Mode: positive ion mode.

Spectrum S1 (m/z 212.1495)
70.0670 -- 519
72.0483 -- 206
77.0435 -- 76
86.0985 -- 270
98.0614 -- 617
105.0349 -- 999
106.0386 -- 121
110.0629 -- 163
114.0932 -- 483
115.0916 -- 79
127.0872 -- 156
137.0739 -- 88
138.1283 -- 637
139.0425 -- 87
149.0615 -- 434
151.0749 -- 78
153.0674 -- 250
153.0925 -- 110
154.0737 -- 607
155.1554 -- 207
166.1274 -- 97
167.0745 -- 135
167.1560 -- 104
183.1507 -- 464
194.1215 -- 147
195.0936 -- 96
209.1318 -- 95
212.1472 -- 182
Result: By mass alone: 86.0985 C5H12N+, 70.0670 C4H8N+. Often a marker: 86.0985 (leucine or isoleucine immonium), 70.0670 (proline immonium); isomers are possible. Retention time: 2.9 min.

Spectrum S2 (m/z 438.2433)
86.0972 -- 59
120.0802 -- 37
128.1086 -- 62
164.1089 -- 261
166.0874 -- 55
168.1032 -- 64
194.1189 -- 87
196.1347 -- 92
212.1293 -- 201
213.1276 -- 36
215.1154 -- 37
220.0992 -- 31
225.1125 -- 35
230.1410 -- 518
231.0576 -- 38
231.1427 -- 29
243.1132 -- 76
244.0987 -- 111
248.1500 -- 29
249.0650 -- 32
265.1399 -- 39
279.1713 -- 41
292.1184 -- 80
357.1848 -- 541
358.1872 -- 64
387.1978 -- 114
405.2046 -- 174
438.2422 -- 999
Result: By mass alone: 86.0972 C5H12N+. Tentative formulas, best first: C22H36N3O4S+, score 0.12. Retention time: 3.0 min.

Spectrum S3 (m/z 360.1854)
84.0440 -- 66 (C4H6NO+)
86.0978 -- 90 (C5H12N+)
98.0616 -- 58 (C5H8NO+)
105.0352 -- 751 (C7H5O+)
106.0347 -- 85
110.0734 -- 78
116.0712 -- 282 (C5H10NO2+)
120.0832 -- 73
130.0660 -- 110 (C9H8N+)
149.0627 -- 76
149.0986 -- 65
163.0767 -- 999 (C10H11O2+)
164.0803 -- 79
166.1258 -- 88
167.0827 -- 322
184.0791 -- 101
184.1385 -- 118
188.0721 -- 52 (C11H10NO2+)
195.0813 -- 50 (C14H11O+)
197.1224 -- 80
201.1113 -- 63 (C10H17O4+)
213.1219 -- 50
215.0828 -- 61
229.0919 -- 50
263.1502 -- 51
Result: The ion is C20H26NO5+. This scan alone may not settle the call. Confidence 0.90. Retention time: 2.7 min.
Possible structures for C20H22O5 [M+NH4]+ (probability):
- Di(propylene glycol) dibenzoate, CC(COCC(C)OC(=O)c1ccccc1)OC(=O)c1ccccc1: 0.30
- 2-(2-benzoyloxypropoxy)propyl benzoate, CC(COC(=O)c1ccccc1)OCC(C)OC(=O)c1ccccc1: 0.08
- 3-(2-benzoyloxypropoxy)propyl benzoate, CC(COCCCOC(=O)c1ccccc1)OC(=O)c1ccccc1: 0.07
- 2-(1-benzoyloxypropan-2-yloxy)propyl benzoate, CC(COC(=O)c1ccccc1)OC(C)COC(=O)c1ccccc1: 0.04
- 3-(3-benzoyloxypropoxy)propyl benzoate, O=C(OCCCOCCCOC(=O)c1ccccc1)c1ccccc1: 0.03
- none of these: 0.48

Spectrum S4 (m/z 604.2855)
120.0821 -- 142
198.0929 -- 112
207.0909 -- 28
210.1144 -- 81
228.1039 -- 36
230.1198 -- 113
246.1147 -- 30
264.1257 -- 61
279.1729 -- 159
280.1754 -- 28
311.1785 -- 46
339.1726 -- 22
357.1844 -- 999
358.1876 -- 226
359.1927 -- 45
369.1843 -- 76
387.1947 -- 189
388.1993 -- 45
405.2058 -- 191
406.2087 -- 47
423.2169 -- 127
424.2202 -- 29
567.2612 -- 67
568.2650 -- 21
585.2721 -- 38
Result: Tentative formulas, best first: C35H42NO8+, score 0.18; C30H42N3O10+, score 0.10. Retention time: 3.0 min.

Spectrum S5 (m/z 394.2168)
86.0985 -- 106 (C5H12N+)
122.0609 -- 108 (C7H8NO+)
151.0410 -- 796 (C8H7O3+)
152.0419 -- 107
178.1248 -- 188 (C11H16NO+)
197.0456 -- 101
213.0474 -- 121
214.1474 -- 148
244.1401 -- 99
337.2138 -- 106
391.2115 -- 94
392.2011 -- 108
394.2156 -- 999 (C23H28N3O3+ precursor)
Result: Best ion formula, uncertain: C23H28N3O3+. This scan alone may not settle the call. Confidence 0.75. Retention time: 2.9 min.
Possible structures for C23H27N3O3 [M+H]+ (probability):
- CCOc1cc(C(=O)N(C)CCCc2cc(-c3ccccc3)n[nH]2)ccc1OC: 0.05
- CCOc1ccc(C(=O)NCCCc2cn(-c3ccccc3)nc2C)cc1OC: 0.03
- CCOc1ccc(C(=O)N2CCCN(Cc3ccc(C#N)cc3)CC2)cc1OC: 0.03
- none of these: 0.89

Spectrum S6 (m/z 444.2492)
72.0823 -- 110 (C4H10N+)
84.0826 -- 30
86.0978 -- 190 (C5H12N+)
114.0926 -- 464 (C6H12NO+)
115.0959 -- 32
116.0722 -- 72 (C5H10NO2+)
125.1089 -- 83 (C7H13N2+)
133.0619 -- 177 (C4H9N2O3+)
143.1193 -- 466 (C7H15N2O+)
153.1029 -- 63 (C8H13N2O+)
171.1140 -- 702 (C8H15N2O2+)
172.1179 -- 52
175.0710 -- 20
181.0596 -- 20
181.0976 -- 129 (C9H13N2O2+)
185.1297 -- 88 (C9H17N2O2+)
199.1091 -- 999 (C9H15N2O3+)
200.1127 -- 115
201.1231 -- 37
213.1250 -- 40 (C10H17N2O3+)
214.1326 -- 23
233.0791 -- 32
246.1476 -- 79
249.1156 -- 31
255.1241 -- 22
261.0657 -- 20
284.1988 -- 39
Result: Ion C19H34N5O7+, likely [M+H]+ of C19H33N5O7; structure open. Confidence 0.81. Retention time: 2.7 min.

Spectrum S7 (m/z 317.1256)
85.0293 -- 31
105.0349 -- 395 (C7H5O+)
106.0376 -- 25
139.0770 -- 41 (C8H11O2+)
149.0610 -- 999 (C9H9O2+)
150.0645 -- 95
152.0477 -- 42
153.0548 -- 21
166.0621 -- 30
167.0710 -- 72 (C9H11O3+)
170.0589 -- 23
178.0638 -- 75
179.0352 -- 38
181.0883 -- 28
182.0594 -- 162
183.0653 -- 23
185.0808 -- 28
192.0797 -- 25
194.0586 -- 167
195.0640 -- 37
197.0828 -- 164 (C10H13O4+)
209.0814 -- 46 (C11H13O4+)
219.0661 -- 21
220.0728 -- 21
235.0972 -- 22
263.0932 -- 23
Result: Ion C14H21O8+, likely [M+H]+ of C14H20O8; structure open. This scan alone may not settle the call. Confidence 0.78. Retention time: 2.5 min.

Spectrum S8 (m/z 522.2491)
116.0720 -- 82 (C5H10NO2+)
127.0404 -- 118 (C6H7O3+)
167.0720 -- 81 (C9H11O3+)
198.0928 -- 120 (C13H12NO+)
210.0935 -- 132 (C14H12NO+)
213.1249 -- 828 (C10H17N2O3+)
214.1272 -- 123
228.1034 -- 221 (C14H14NO2+)
229.1096 -- 111 (C11H17O5+)
246.1149 -- 291 (C14H16NO3+)
264.1255 -- 925 (C14H18NO4+)
265.1285 -- 181
279.1376 -- 166
282.1363 -- 170 (C14H20NO5+)
295.1460 -- 323
323.1438 -- 81 (C12H23N2O8+)
325.1564 -- 215
339.1597 -- 86
343.1691 -- 999
344.1722 -- 216
361.1811 -- 104
371.1635 -- 147 (C20H23N2O5+)
438.2062 -- 344 (C24H28N3O5+ (CH8O4 lost))
439.2134 -- 86
468.2159 -- 169 (C25H30N3O6+ (3 H2O lost))
486.2275 -- 661 (C25H32N3O7+ (2 H2O lost))
487.2325 -- 213
504.2401 -- 89 (C25H34N3O8+ (H2O lost))
Result: Ion C25H36N3O9+, likely [M+H]+ of C25H35N3O9; structure open. Likely class: Carboxylic acids and derivatives. This scan alone may not settle the call. Confidence 0.86. Retention time: 3.0 min.
Possible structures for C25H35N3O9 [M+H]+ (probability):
- O=C(CNC(Cc1ccccc1)C(=O)N1CCCC1C(=O)N1CCCC1C(=O)O)C(O)C(O)C(O)CO (in silico): 0.12
- O=C(O)C1CCCN1C(=O)C1CCCN1C(=O)C(Cc1ccccc1)NCC1(O)OC(CO)C(O)C1O (in silico): 0.03
- none of these: 0.85

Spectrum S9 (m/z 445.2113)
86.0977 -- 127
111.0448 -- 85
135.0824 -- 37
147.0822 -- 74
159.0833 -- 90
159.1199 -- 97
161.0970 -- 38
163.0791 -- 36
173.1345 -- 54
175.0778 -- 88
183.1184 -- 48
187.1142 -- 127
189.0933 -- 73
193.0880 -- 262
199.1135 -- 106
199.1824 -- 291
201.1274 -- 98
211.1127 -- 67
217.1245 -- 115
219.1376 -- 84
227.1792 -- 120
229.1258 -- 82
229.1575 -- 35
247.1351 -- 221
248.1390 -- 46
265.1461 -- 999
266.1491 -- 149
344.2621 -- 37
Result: Losses from the precursor: C6H12O6 to 265.1461. By mass alone: 86.0977 C5H12N+. Retention time: 2.9 min.

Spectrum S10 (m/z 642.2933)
130.0671 -- 46 (C9H8N+)
164.1084 -- 137 (C10H14NO+)
187.0646 -- 71
188.0708 -- 106 (C11H10NO2+)
194.1203 -- 42 (C11H16NO2+)
196.1353 -- 296 (C11H18NO2+)
205.0997 -- 135
212.1302 -- 56 (C11H18NO3+)
230.1412 -- 187 (C11H20NO4+)
239.1419 -- 56
283.1104 -- 70
318.1852 -- 224
319.1868 -- 40
392.1968 -- 81
396.1955 -- 999
397.1989 -- 216
398.2088 -- 49
408.1963 -- 90 (C16H30N3O9+)
426.2063 -- 301 (C16H32N3O10+)
427.2105 -- 79
444.2176 -- 349
445.2195 -- 96
462.2289 -- 250
463.2315 -- 66
606.2731 -- 178 (C29H40N3O11+ (2 H2O lost))
607.2766 -- 67
624.2832 -- 122 (C29H42N3O12+ (H2O lost))
642.2965 -- 51 (C29H44N3O13+ precursor)
Result: Best ion formula, uncertain: C29H44N3O13+. Confidence 0.53. Retention time: 2.9 min.

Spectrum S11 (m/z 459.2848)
86.0983 -- 25
87.0450 -- 93 (C4H7O2+)
89.0608 -- 999 (C4H9O2+ (*CCOCCO))
90.0637 -- 27
116.0695 -- 24
131.0714 -- 34
133.0870 -- 896 (C6H13O3+ (*CCOCCOCCO))
134.0911 -- 56
151.0393 -- 25
177.0086 -- 31
177.1152 -- 178
178.1198 -- 32
181.0887 -- 20
189.0896 -- 32
197.1291 -- 24
219.1033 -- 33
233.0770 -- 57
235.1138 -- 24
249.1179 -- 74
265.1350 -- 24
327.2114 -- 24
342.2029 -- 22
457.2178 -- 27
Result: [M+H]+ of C20H42O11, probably decaethylene glycol, OCCOCCOCCOCCOCCOCCOCCOCCOCCOCCO. Likely class: Organooxygen compounds. Confidence 0.86. Retention time: 3.1 min.
Possible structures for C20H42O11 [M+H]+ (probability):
- decaethylene glycol, OCCOCCOCCOCCOCCOCCOCCOCCOCCOCCO: 0.86
- none of these: 0.14

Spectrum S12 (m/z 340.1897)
70.0676 -- 271
71.0712 -- 25
84.0452 -- 269 (C4H6NO+)
86.0987 -- 123
98.9776 -- 24
105.0350 -- 418 (C7H5O+)
105.0724 -- 26
108.0464 -- 30
110.0734 -- 29
116.0722 -- 35
120.0823 -- 25
121.0667 -- 24
128.1086 -- 31
132.1031 -- 90 (C6H14NO2+)
133.0688 -- 27
135.0814 -- 30
140.0484 -- 24
163.0770 -- 374 (C10H11O2+)
180.0803 -- 26
181.0520 -- 355 (C9H9O4+)
181.0987 -- 999 (C9H13N2O2+)
182.0538 -- 30
182.1013 -- 87
202.1111 -- 26
209.0934 -- 292 (C10H13N2O3+)
229.1562 -- 83 (C11H21N2O3+)
323.1976 -- 26
338.1106 -- 114
Result: Ion C16H26N3O5+, likely [M+H]+ of C16H25N3O5; structure open. Confidence 0.85. Retention time: 2.9 min.
Possible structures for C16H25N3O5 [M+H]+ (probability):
- CC(C)CC(NC(=O)C1CCCN1C(=O)C1CCC(=O)N1)C(=O)O (in silico): 0.06
- CCC(C)C(NC(=O)C1CCCN1C(=O)C1CCC(=O)N1)C(=O)O (in silico): 0.05
- none of these: 0.89

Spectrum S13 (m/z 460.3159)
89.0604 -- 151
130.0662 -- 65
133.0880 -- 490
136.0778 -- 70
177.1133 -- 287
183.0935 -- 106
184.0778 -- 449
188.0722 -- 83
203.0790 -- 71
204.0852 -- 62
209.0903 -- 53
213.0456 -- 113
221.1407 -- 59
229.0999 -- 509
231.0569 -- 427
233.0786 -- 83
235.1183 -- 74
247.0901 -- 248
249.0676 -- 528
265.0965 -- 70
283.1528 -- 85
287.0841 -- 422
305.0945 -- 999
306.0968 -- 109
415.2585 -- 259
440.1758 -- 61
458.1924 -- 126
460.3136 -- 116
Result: Best ion formula, uncertain: C20H46NO10+. This scan alone may not settle the call. Retention time: 3.0 min.

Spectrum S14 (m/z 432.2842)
85.0310 -- 23
87.0453 -- 51 (C4H7O2+)
89.0608 -- 998 (C4H9O2+ (*CCOCCO))
90.0648 -- 35
103.0400 -- 20
107.0709 -- 26
116.0717 -- 22
130.0867 -- 21
131.0715 -- 32
133.0873 -- 999 (C6H13O3+ (*CCOCCOCCO))
134.0906 -- 31
144.1048 -- 23
175.0975 -- 21
177.1140 -- 292 (C8H17O4+ (*CCOCCOCCOCCO))
178.1157 -- 21
184.1349 -- 44 (C10H18NO2+)
185.0796 -- 20
213.0470 -- 27
221.1394 -- 47 (C10H21O5+ (*CCOCCOCCOCCOCCO))
231.0578 -- 31
249.0689 -- 64
251.1313 -- 55
327.2076 -- 35
371.2283 -- 37
415.2552 -- 128 (C18H39O10+ (NH3 lost))
416.2572 -- 34
Result: [M+NH4]+ of C18H38O10, probably Nonaethylene glycol, OCCOCCOCCOCCOCCOCCOCCOCCOCCO. Likely class: Organooxygen compounds. Confidence 0.85. Retention time: 3.0 min.
Possible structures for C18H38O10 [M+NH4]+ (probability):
- Nonaethylene glycol, OCCOCCOCCOCCOCCOCCOCCOCCOCCO: 0.85
- none of these: 0.15

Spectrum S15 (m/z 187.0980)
67.0559 -- 135 (C5H7+)
77.0394 -- 38
79.0562 -- 348 (C6H7+)
81.0718 -- 284 (C6H9+)
82.0749 -- 48
91.0547 -- 104 (C7H7+ (C2H8O4 lost))
93.0714 -- 131 (C7H9+ (C2H6O4 lost))
95.0499 -- 57 (C6H7O+ (C3H8O3 lost))
95.0868 -- 999 (C7H11+ (C2H4O4 lost))
96.0904 -- 110
97.0671 -- 49
103.0558 -- 47 (C8H7+ (CH8O4 lost))
105.0469 -- 107
105.0711 -- 304 (C8H9+ (CH6O4 lost))
109.0672 -- 43
123.0812 -- 735 (C8H11O+ (CH2O2 + H2O lost))
151.0758 -- 43 (C9H11O2+ (2 H2O lost))
Result: Ion C9H15O4+, likely [M+H]+ of C9H14O4; structure open. This scan alone may not settle the call. Confidence 0.86. Retention time: 2.6 min.

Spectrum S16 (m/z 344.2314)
87.0450 -- 62 (C4H7O2+)
89.0610 -- 999 (C4H9O2+ (*CCOCCO))
105.0346 -- 816 (C7H5O+)
106.0380 -- 81
107.0723 -- 29
123.0441 -- 24
126.0573 -- 36
133.0870 -- 945 (C6H13O3+ (*CCOCCOCCO))
134.0923 -- 63
139.9814 -- 31
153.0577 -- 34
156.1026 -- 31
163.0766 -- 828 (C10H11O2+)
164.0790 -- 63
177.1146 -- 195 (C8H17O4+ (*CCOCCOCCOCCO))
183.0802 -- 34
186.1507 -- 108 (C10H20NO2+)
188.1277 -- 34
199.0685 -- 27
201.1267 -- 42
226.1366 -- 54
239.1486 -- 38
272.1436 -- 31
283.1767 -- 36
289.1183 -- 26
327.2068 -- 125
Result: [M+NH4]+ of C14H30O8, probably heptaethylene glycol, OCCOCCOCCOCCOCCOCCOCCO. Likely class: Organooxygen compounds. Confidence 0.87. Retention time: 2.6 min.
Possible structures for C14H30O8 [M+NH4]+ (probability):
- heptaethylene glycol, OCCOCCOCCOCCOCCOCCOCCO: 0.87
- none of these: 0.13

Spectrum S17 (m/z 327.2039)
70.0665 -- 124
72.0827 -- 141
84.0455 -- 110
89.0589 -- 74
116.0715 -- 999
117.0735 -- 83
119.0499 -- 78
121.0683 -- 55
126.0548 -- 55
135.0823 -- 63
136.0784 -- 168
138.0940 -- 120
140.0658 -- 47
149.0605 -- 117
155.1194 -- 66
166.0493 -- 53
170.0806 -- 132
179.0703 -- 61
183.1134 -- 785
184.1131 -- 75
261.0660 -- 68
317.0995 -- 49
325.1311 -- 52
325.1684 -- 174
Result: By mass alone: 116.0715 C5H10NO2+, 89.0589 C4H9O2+, 84.0455 C4H6NO+, 72.0827 C4H10N+, 70.0665 C4H8N+. Retention time: 2.7 min.

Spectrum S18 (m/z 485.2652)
84.0463 -- 104 (C4H6NO+)
86.0976 -- 218 (C5H12N+)
129.0667 -- 36
132.1032 -- 715 (C6H14NO2+)
133.1064 -- 65
141.0676 -- 42 (C6H9N2O2+)
197.1302 -- 938 (C10H17N2O2+)
198.1334 -- 124
225.1251 -- 67 (C11H17N2O3+)
241.1436 -- 28
243.1366 -- 999
244.1388 -- 105
301.0739 -- 33
Result: Best ion formula, uncertain: C22H37N4O8+. Likely class: Carboxylic acids and derivatives. Confidence 0.90. Retention time: 2.6 min.

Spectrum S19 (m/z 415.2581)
87.0455 -- 61 (C4H7O2+)
89.0612 -- 999 (C4H9O2+ (*CCOCCO))
90.0658 -- 32
102.0926 -- 35
107.0731 -- 31
115.0400 -- 38
123.1188 -- 166 (C9H15+)
131.0695 -- 26
133.0872 -- 787 (C6H13O3+ (*CCOCCOCCO))
136.0810 -- 31
145.0506 -- 171 (C6H9O4+)
177.1140 -- 240 (C8H17O4+ (*CCOCCOCCOCCO))
201.1218 -- 29
202.0721 -- 27
202.1097 -- 796
203.1116 -- 60
207.0995 -- 36
216.1250 -- 100
221.1399 -- 40
228.1257 -- 51
233.0793 -- 36
239.1310 -- 72
241.1086 -- 46
249.0663 -- 63
355.1443 -- 25
371.2344 -- 33
413.1779 -- 36
413.2163 -- 43
Result: [M+H]+ of C18H38O10, probably Nonaethylene glycol, OCCOCCOCCOCCOCCOCCOCCOCCOCCO. Likely class: Organooxygen compounds. Confidence 0.76. Retention time: 3.0 min.
Possible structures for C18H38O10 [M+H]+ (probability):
- Nonaethylene glycol, OCCOCCOCCOCCOCCOCCOCCOCCOCCO: 0.76
- none of these: 0.24

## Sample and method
Source: Homo sapiens
Acquired on: maXis
Preparation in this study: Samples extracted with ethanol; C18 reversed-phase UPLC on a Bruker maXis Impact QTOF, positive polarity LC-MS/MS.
Run details: material: feces; clinical group: healthy late preterm infant; method: C18 RP-UPLC maXis Impact positive mode
Repository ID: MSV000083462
